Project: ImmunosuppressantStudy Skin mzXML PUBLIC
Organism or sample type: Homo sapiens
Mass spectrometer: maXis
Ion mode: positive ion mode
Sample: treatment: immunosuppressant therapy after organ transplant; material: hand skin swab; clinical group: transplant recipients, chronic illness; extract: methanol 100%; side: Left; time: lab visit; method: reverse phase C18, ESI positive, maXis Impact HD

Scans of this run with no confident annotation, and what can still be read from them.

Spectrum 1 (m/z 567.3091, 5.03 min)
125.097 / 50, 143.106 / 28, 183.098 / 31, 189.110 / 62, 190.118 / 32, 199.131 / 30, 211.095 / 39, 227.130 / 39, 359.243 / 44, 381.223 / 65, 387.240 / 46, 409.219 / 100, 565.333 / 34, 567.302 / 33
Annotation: No annotation.

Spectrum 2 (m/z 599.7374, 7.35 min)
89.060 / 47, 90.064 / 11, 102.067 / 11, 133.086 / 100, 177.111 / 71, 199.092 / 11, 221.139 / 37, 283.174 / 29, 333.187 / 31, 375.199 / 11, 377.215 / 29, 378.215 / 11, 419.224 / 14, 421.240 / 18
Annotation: Fragments with one fitting formula: 89.060 C4H9O2+. Often a marker: 89.060 (polyethylene glycol unit); isomers are possible.

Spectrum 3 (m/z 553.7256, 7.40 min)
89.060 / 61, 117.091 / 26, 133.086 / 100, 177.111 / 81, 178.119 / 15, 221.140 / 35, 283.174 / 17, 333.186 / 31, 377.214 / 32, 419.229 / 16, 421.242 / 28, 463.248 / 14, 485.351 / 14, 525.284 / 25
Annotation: Fragments with one fitting formula: 89.060 C4H9O2+. Often a marker: 89.060 (polyethylene glycol unit); isomers are possible.
